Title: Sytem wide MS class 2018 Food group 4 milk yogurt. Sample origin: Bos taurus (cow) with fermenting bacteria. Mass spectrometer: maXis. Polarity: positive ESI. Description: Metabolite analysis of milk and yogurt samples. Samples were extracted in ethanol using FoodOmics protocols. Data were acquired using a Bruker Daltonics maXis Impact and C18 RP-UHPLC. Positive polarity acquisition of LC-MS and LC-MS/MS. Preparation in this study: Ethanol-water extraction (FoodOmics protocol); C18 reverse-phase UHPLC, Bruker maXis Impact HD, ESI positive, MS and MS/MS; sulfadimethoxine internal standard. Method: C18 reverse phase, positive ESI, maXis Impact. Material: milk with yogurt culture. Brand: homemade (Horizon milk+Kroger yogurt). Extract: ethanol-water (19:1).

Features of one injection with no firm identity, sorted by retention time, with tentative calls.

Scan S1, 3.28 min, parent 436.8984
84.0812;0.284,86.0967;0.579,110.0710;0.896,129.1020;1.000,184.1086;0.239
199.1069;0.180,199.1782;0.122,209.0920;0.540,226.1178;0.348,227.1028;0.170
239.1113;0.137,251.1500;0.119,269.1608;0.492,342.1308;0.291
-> Low-mass fragments fit 110.0710 C5H8N3+, 86.0967 C5H12N+, 84.0812 C5H10N+. Commonly read as 110.0710 (histidine immonium), 86.0967 (leucine or isoleucine immonium), 84.0812 (lysine or pipecolate immonium), though other structures fit.

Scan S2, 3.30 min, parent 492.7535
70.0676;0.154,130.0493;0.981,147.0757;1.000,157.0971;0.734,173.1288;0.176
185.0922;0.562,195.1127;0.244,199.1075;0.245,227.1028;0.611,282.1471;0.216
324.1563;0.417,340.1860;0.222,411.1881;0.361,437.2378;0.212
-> Low-mass fragments fit 157.0971 C7H13N2O2+, 147.0757 C5H11N2O3+, 130.0493 C5H8NO3+.

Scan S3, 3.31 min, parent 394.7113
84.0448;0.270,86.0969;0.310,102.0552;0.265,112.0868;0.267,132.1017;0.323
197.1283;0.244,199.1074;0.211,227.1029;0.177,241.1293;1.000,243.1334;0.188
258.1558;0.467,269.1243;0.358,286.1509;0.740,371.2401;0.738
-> Low-mass fragments fit 112.0868 C5H10N3+, 102.0552 C4H8NO2+, 86.0969 C5H12N+, 84.0448 C4H6NO+. Commonly read as 86.0969 (leucine or isoleucine immonium), 84.0448 (glutamate or glutamine fragment), though other structures fit.

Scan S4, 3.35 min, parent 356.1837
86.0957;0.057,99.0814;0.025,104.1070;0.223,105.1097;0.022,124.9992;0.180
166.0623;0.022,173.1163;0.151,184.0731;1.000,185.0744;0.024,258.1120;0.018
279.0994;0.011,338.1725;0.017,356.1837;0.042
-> Probably LPC 6:0, C14H30NO7P, as [M+H]+.
Peaks:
- 86.0957 C5H12N+
- 104.1070 C5H14NO+
- 124.9992 C2H6O4P+
- 173.1163 C9H17O3+
- 184.0731 C5H15NO4P+
- 356.1837 precursor

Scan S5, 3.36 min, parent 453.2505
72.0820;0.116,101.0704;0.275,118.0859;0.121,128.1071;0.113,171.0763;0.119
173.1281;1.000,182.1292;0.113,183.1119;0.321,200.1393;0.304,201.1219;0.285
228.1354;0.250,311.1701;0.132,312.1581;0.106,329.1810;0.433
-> Low-mass fragments fit 171.0763 C7H11N2O3+, 128.1071 C7H14NO+, 118.0859 C5H12NO2+, 101.0704 C4H9N2O+.

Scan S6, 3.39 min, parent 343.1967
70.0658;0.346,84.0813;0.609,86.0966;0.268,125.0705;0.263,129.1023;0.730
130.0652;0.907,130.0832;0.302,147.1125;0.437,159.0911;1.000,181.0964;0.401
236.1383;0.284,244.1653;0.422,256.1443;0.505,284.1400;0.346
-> Tentative composition C15H27N4O5+. The call may need more than this one scan.
Peaks:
- 70.0658 C4H8N+
- 84.0813 C5H10N+
- 86.0966 C5H12N+
- 125.0705 C6H9N2O+
- 129.1023 C6H13N2O+
- 130.0652 C9H8N+
- 147.1125 C6H15N2O2+
- 159.0911 C10H11N2+
- 181.0964 C9H13N2O2+
- 236.1383 C12H18N3O2+
- 244.1653 C11H22N3O3+ (C4H5NO2 lost)
Structure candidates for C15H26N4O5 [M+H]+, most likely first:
- 12% Leu-Asn-Pro, CC(C)CC(N)C(=O)NC(CC(N)=O)C(=O)N1CCCC1C(=O)O
- 88% none of these

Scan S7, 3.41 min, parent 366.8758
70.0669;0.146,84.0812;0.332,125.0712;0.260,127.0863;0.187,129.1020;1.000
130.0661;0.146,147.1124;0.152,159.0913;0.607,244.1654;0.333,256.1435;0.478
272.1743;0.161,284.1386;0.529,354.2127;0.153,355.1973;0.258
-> Low-mass fragments fit 159.0913 C10H11N2+, 147.1124 C6H15N2O2+, 125.0712 C6H9N2O+, 84.0812 C5H10N+. Commonly read as 159.0913 (tryptophan immonium), 84.0812 (lysine or pipecolate immonium), though other structures fit.

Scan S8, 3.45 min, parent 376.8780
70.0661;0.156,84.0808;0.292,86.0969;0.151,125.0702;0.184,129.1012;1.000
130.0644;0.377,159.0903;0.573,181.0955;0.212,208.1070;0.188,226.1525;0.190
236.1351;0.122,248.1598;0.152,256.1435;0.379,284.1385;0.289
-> Low-mass fragments fit 130.0644 C9H8N+, 86.0969 C5H12N+, 84.0808 C5H10N+. Commonly read as 130.0644 (indole methylene), 86.0969 (leucine or isoleucine immonium), 84.0808 (lysine or pipecolate immonium), though other structures fit.

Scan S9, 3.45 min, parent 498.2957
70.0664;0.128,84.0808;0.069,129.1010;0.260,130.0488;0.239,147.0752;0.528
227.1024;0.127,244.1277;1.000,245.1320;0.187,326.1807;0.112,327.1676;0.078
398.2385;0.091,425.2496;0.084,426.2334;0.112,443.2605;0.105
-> Low-mass fragments fit 84.0808 C5H10N+.

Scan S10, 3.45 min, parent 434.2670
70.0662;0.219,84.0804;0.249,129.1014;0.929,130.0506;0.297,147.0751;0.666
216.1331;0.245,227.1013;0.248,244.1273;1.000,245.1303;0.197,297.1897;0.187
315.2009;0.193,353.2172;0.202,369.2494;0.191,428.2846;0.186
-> Low-mass fragments fit 130.0506 C5H8NO3+, 84.0804 C5H10N+. Commonly read as 84.0804 (lysine or pipecolate immonium), though other structures fit.

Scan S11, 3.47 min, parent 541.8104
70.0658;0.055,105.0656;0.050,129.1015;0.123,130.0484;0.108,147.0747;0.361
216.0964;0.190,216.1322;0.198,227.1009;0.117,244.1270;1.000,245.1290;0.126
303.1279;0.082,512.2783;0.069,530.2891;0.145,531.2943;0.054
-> Low-mass fragments fit 105.0656 C3H9N2O2+, 70.0658 C4H8N+.

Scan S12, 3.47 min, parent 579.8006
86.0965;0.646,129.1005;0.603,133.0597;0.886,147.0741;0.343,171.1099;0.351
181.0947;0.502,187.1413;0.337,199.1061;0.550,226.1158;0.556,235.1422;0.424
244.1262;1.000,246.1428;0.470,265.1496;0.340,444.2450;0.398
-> Low-mass fragments fit 86.0965 C5H12N+. Commonly read as 86.0965 (leucine or isoleucine immonium), though other structures fit.

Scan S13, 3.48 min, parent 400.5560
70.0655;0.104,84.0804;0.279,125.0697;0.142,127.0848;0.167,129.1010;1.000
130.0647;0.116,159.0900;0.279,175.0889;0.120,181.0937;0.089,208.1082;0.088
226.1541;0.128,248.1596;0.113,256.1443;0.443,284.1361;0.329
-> Low-mass fragments fit 130.0647 C9H8N+, 84.0804 C5H10N+, 70.0655 C4H8N+. Commonly read as 84.0804 (lysine or pipecolate immonium), though other structures fit.

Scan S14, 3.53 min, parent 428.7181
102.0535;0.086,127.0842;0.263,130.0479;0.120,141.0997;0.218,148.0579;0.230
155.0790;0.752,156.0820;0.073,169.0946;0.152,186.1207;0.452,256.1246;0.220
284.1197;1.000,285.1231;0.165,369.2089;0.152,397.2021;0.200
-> Unknown.

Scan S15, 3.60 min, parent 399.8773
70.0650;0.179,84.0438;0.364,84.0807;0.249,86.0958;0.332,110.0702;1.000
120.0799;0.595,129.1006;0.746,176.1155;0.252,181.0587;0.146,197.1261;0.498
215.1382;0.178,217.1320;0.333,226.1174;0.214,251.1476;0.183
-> Low-mass fragments fit 86.0958 C5H12N+, 84.0807 C5H10N+, 84.0438 C4H6NO+, 70.0650 C4H8N+. Commonly read as 86.0958 (leucine or isoleucine immonium), 84.0807 (lysine or pipecolate immonium), 84.0438 (glutamate or glutamine fragment), though other structures fit.
